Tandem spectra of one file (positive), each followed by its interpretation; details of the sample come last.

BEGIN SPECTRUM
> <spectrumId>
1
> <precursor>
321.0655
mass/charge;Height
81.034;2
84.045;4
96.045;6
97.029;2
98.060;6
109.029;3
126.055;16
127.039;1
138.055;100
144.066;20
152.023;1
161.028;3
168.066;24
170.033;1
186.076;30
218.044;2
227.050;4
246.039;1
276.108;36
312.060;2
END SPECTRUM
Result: By mass alone: 168.066 C8H10NO3+, 138.055 C7H8NO2+, 126.055 C6H8NO2+, 98.060 C5H8NO+, 96.045 C5H6NO+. Retention 5.3 min.

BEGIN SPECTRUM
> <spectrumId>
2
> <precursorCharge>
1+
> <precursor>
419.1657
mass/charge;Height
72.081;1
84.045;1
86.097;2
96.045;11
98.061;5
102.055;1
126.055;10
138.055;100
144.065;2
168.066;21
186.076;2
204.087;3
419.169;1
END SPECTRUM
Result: Formula candidates: C17H27N2O10+ 0.79. The first would be C17H26N2O10 as [M+H]+. Assuming C17H27N2O10+: main product ions: 168.066 C8H10NO3+, 138.055 C7H8NO2+, 126.055 C6H8NO2+, 98.061 C5H8NO+, 96.045 C5H6NO+. Retention 5.4 min.

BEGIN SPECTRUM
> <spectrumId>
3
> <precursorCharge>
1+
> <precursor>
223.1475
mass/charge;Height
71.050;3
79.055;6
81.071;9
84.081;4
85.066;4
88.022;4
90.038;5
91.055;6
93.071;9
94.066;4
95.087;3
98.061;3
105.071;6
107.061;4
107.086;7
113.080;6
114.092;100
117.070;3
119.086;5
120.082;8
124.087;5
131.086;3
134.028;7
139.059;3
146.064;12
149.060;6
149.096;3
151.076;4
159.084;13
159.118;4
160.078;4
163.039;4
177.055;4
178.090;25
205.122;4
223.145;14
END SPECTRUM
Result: Formula candidates: C9H23N2O2S+ 0.37. Precursor loses C2H7N to 178.090. By mass alone: 119.086 C9H11+, 107.086 C8H11+. Retention 5.4 min.

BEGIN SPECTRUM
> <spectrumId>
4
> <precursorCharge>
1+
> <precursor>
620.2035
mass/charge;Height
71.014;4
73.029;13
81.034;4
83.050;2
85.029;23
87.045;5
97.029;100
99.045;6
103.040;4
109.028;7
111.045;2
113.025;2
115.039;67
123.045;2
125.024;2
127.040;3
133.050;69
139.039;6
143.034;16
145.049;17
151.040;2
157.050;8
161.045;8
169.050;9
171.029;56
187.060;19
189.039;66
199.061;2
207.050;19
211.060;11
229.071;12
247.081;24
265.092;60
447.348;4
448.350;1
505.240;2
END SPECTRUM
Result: [M+NH4]+ of C22H34O19; a weak lead is Ribocitrin, O=C(O)CCC(CC(=O)O)(OC1OC(CO)C(OC2OC(CO)C(O)C2OC2OC(CO)C(O)C2O)C1O)C(=O)O or something close to it. Likely class: Organooxygen compounds. Retention 5.4 min.
Chance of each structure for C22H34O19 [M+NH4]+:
  Ribocitrin, O=C(O)CCC(CC(=O)O)(OC1OC(CO)C(OC2OC(CO)C(O)C2OC2OC(CO)C(O)C2O)C1O)C(=O)O (0.26)
  O=C(O)CCC(CC(=O)O)(OC1OC(CO)C(OC2OC(CO)C(O)C2O)C1OC1OC(CO)C(O)C1O)C(=O)O (0.11)
  not listed (0.63)
Assigned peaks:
  m/z 71.014 C3H3O2+
  m/z 73.029 C3H5O2+
  m/z 85.029 C4H5O2+
  m/z 87.045 C4H7O2+
  m/z 97.029 C5H5O2+
  m/z 99.045 C5H7O2+
  m/z 109.028 C6H5O2+
  m/z 115.039 C5H7O3+
  m/z 133.050 C5H9O4+
  m/z 139.039 C7H7O3+
  m/z 143.034 C6H7O4+
  m/z 145.049 C6H9O4+
  m/z 157.050 C7H9O4+
  m/z 161.045 C6H9O5+
  m/z 169.050 C8H9O4+
  m/z 171.029 C7H7O5+
  m/z 187.060 C8H11O5+
  m/z 189.039 C7H9O6+
  m/z 207.050 C7H11O7+
  m/z 211.060 C10H11O5+
  m/z 229.071 C10H13O6+
  m/z 247.081 C10H15O7+
  m/z 265.092 C10H17O8+

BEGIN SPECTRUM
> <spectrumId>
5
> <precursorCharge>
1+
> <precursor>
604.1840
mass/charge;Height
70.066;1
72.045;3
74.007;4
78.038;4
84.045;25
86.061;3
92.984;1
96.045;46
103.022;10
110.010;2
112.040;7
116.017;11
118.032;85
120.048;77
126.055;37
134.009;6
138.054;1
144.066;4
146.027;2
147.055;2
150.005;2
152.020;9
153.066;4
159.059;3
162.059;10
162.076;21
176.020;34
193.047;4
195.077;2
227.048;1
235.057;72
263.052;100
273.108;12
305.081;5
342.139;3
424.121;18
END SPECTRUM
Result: Precursor loses C6H12O6 to 424.121. By mass alone: 162.076 C6H12NO4+, 126.055 C6H8NO2+, 112.040 C5H6NO2+, 96.045 C5H6NO+, 84.045 C4H6NO+. Retention 5.5 min.

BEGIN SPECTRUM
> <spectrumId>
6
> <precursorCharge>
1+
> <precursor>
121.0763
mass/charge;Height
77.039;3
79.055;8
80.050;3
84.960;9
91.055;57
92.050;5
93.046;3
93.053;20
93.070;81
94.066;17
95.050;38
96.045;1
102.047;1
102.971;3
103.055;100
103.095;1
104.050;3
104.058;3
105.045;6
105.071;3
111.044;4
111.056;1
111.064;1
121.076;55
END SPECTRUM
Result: Likely formula C7H8N2 ([M+H]+, ion C7H9N2+). Retention 5.5 min.

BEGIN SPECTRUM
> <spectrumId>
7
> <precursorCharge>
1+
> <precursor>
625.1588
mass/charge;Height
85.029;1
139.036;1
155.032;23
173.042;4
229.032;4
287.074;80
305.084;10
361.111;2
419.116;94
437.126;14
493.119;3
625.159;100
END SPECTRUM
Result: Likely formula C22H34O19 ([M+Na]+, ion C22H34NaO19+). Likely class: Organooxygen compounds. Retention 5.5 min.
Chance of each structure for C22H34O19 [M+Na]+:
  Ribocitrin, O=C(O)CCC(CC(=O)O)(OC1OC(CO)C(OC2OC(CO)C(O)C2OC2OC(CO)C(O)C2O)C1O)C(=O)O (0.46)
  O=C(O)CCC(CC(=O)O)(OC1OC(CO)C(OC2OC(CO)C(O)C2O)C1OC1OC(CO)C(O)C1O)C(=O)O (0.18)
  not listed (0.36)
Assigned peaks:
  m/z 155.032 C5H8NaO4+
  m/z 173.042 C5H10NaO5+
  m/z 229.032 C7H10NaO7+
  m/z 287.074 C10H16NaO8+
  m/z 305.084 C10H18NaO9+
  m/z 419.116 C15H24NaO12+
  m/z 437.126 C15H26NaO13+
  m/z 625.159 C22H34NaO19+ (precursor)

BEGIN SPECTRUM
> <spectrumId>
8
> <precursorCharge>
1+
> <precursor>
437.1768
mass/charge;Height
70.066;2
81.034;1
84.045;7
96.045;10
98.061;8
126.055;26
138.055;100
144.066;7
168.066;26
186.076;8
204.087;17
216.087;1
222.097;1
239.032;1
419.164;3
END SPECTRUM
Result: [M+H]+ of C17H28N2O11; a weak lead is (NAG)(anMUR)-None, CC(=O)NC1C(OC2C3COC(O3)C(N)C2OC(C)C(=O)O)OC(CO)C(O)C1O or something close to it. Likely class: Organooxygen compounds. Retention 5.6 min.
Chance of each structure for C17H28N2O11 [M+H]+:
  (NAG)(anMUR)-None, CC(=O)NC1C(OC2C3COC(O3)C(N)C2OC(C)C(=O)O)OC(CO)C(O)C1O (0.10)
  not listed (0.90)
Assigned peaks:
  m/z 84.045 C4H6NO+
  m/z 96.045 C5H6NO+
  m/z 98.061 C5H8NO+
  m/z 126.055 C6H8NO2+
  m/z 138.055 C7H8NO2+
  m/z 144.066 C6H10NO3+
  m/z 168.066 C8H10NO3+
  m/z 186.076 C8H12NO4+
  m/z 204.087 C8H14NO5+

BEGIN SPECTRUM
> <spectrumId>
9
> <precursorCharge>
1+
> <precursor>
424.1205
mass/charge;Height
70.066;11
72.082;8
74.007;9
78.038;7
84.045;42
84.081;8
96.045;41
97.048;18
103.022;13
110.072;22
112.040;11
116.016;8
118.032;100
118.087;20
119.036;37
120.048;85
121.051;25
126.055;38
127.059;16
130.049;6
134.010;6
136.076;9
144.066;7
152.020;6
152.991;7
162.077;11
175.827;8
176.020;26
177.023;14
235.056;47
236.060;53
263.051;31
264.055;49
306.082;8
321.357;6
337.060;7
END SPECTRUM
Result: By mass alone: 144.066 C6H10NO3+, 136.076 C8H10NO+, 126.055 C6H8NO2+, 118.087 C5H12NO2+, 112.040 C5H6NO2+, 110.072 C5H8N3+, 96.045 C5H6NO+, 84.081 C5H10N+, 84.045 C4H6NO+. Retention 5.6 min.

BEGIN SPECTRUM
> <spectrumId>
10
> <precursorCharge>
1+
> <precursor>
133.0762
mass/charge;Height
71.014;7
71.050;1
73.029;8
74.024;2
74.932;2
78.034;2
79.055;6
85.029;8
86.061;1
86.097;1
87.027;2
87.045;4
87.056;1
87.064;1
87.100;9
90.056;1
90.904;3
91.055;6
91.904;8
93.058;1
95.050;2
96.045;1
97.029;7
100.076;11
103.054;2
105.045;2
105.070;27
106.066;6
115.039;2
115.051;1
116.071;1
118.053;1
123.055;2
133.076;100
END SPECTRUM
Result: Likely formula C8H8N2 ([M+H]+, ion C8H9N2+). Retention 5.6 min.

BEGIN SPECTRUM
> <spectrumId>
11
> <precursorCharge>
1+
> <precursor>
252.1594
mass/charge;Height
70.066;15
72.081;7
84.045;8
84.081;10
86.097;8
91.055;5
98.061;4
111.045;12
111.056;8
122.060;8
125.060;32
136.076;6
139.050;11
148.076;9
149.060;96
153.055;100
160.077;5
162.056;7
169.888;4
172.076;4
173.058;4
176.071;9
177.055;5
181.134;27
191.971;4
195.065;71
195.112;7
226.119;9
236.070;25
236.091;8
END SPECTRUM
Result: Ion formula probably C14H22NO3+. Retention 5.7 min.
Assigned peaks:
  m/z 70.066 C4H8N+
  m/z 72.081 C4H10N+
  m/z 84.045 C4H6NO+
  m/z 84.081 C5H10N+
  m/z 86.097 C5H12N+
  m/z 91.055 C7H7+
  m/z 98.061 C5H8NO+
  m/z 111.045 C6H7O2+
  m/z 122.060 C7H8NO+
  m/z 125.060 C7H9O2+
  m/z 136.076 C8H10NO+
  m/z 148.076 C9H10NO+
  m/z 149.060 C9H9O2+
  m/z 153.055 C8H9O3+

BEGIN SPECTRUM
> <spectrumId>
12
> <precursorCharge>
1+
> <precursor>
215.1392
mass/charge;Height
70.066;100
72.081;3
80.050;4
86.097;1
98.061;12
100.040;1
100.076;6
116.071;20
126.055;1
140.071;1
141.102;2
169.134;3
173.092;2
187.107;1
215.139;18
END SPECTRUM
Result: [M+H]+ of C10H18N2O3; a weak lead is H-Pro-Val-OH, CC(C)C(NC(=O)C1CCCN1)C(=O)O or something close to it. Likely class: Carboxylic acids and derivatives. Retention 5.7 min.
Chance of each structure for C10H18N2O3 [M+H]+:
  H-Pro-Val-OH, CC(C)C(NC(=O)C1CCCN1)C(=O)O (0.38)
  not listed (0.62)
Assigned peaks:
  m/z 70.066 C4H8N+
  m/z 80.050 C5H6N+
  m/z 98.061 C5H8NO+
  m/z 100.076 C5H10NO+
  m/z 116.071 C5H10NO2+
  m/z 215.139 C10H19N2O3+ (precursor)

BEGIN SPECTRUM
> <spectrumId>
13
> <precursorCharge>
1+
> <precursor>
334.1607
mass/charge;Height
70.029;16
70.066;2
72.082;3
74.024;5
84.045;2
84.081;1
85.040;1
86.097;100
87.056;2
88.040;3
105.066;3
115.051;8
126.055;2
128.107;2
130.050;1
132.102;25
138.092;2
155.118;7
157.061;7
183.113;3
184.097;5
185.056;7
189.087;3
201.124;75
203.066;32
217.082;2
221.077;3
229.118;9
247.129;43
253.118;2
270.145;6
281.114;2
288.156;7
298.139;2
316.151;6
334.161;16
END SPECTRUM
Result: [M+H]+ of C13H23N3O7; a weak lead is Ser-Asp-Ile, CCC(C)C(NC(=O)C(CC(=O)O)NC(=O)C(N)CO)C(=O)O or something close to it. Likely class: Polypeptides. Retention 5.9 min.
Chance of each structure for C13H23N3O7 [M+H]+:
  Ser-Asp-Ile, CCC(C)C(NC(=O)C(CC(=O)O)NC(=O)C(N)CO)C(=O)O (0.05)
  Ser-Asp-Leu, CC(C)CC(NC(=O)C(CC(=O)O)NC(=O)C(N)CO)C(=O)O (0.05)
  not listed (0.90)
Assigned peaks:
  m/z 70.029 C3H4NO+
  m/z 74.024 C2H4NO2+
  m/z 86.097 C5H12N+
  m/z 115.051 C4H7N2O2+
  m/z 132.102 C6H14NO2+
  m/z 155.118 C8H15N2O+
  m/z 157.061 C6H9N2O3+
  m/z 184.097 C9H14NO3+
  m/z 185.056 C7H9N2O4+
  m/z 201.124 C9H17N2O3+
  m/z 203.066 C7H11N2O5+
  m/z 229.118 C10H17N2O4+
  m/z 247.129 C10H19N2O5+
  m/z 270.145 C12H20N3O4+
  m/z 288.156 C12H22N3O5+
  m/z 316.151 C13H22N3O6+
  m/z 334.161 C13H24N3O7+ (precursor)

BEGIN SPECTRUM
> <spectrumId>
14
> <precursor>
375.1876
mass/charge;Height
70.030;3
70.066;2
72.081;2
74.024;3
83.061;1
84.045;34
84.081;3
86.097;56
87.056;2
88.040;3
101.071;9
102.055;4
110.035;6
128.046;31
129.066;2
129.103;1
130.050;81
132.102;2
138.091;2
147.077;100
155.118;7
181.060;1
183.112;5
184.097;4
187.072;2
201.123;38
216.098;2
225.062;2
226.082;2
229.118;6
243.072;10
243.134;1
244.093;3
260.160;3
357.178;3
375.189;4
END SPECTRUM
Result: [M+H]+ of C15H26N4O7; a weak lead is Asp-Ile-Gln, CCC(C)C(NC(=O)C(N)CC(=O)O)C(=O)NC(CCC(N)=O)C(=O)O or something close to it. Likely class: Polypeptides. Retention 6.0 min.
Chance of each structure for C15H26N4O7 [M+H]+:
  Asp-Ile-Gln, CCC(C)C(NC(=O)C(N)CC(=O)O)C(=O)NC(CCC(N)=O)C(=O)O (0.37)
  not listed (0.63)
Assigned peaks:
  m/z 84.045 C4H6NO+
  m/z 86.097 C5H12N+
  m/z 101.071 C4H9N2O+
  m/z 102.055 C4H8NO2+
  m/z 110.035 C4H4N3O+
  m/z 128.046 C4H6N3O2+
  m/z 130.050 C5H8NO3+
  m/z 147.077 C5H11N2O3+
  m/z 155.118 C8H15N2O+
  m/z 183.112 C9H15N2O2+
  m/z 184.097 C9H14NO3+
  m/z 201.123 C9H17N2O3+
  m/z 229.118 C10H17N2O4+
  m/z 243.072 C8H11N4O5+
  m/z 375.189 C15H27N4O7+ (precursor)

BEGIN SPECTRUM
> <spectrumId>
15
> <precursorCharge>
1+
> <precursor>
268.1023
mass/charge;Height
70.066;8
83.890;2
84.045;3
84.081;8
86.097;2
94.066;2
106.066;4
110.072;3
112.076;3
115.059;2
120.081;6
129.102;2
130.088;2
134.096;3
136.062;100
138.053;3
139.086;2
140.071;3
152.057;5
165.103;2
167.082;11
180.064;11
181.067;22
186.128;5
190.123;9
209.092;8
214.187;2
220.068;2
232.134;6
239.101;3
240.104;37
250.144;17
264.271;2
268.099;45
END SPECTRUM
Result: By mass alone: 136.062 C5H6N5+, 120.081 C8H10N+, 84.081 C5H10N+, 70.066 C4H8N+. Retention 6.0 min.

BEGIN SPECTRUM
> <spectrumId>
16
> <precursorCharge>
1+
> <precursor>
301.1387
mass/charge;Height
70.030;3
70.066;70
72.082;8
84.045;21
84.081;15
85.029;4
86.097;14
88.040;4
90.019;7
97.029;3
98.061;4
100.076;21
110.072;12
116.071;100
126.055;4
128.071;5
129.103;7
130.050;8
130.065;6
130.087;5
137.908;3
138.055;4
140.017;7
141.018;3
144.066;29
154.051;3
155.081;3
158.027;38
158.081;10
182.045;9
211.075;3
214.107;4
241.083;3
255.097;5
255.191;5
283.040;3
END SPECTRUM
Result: Likely formula C13H20N2O6 ([M+H]+, ion C13H21N2O6+). This scan alone may not settle the call. Retention 6.0 min.
Assigned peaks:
  m/z 70.066 C4H8N+
  m/z 72.082 C4H10N+
  m/z 84.045 C4H6NO+
  m/z 84.081 C5H10N+
  m/z 85.029 C4H5O2+
  m/z 86.097 C5H12N+
  m/z 90.019 C2H4NO3+
  m/z 100.076 C5H10NO+
  m/z 116.071 C5H10NO2+
  m/z 128.071 C6H10NO2+
  m/z 129.103 C6H13N2O+
  m/z 130.050 C5H8NO3+
  m/z 130.065 C9H8N+
  m/z 130.087 C6H12NO2+
  m/z 138.055 C7H8NO2+
  m/z 144.066 C6H10NO3+
  m/z 158.081 C7H12NO3+
  m/z 182.045 C8H8NO4+

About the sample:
Species: Streptomyces pratensis
MS platform: Q Exactive
This injection: genotype: wild type; medium: SY; extract: PBS
Dataset: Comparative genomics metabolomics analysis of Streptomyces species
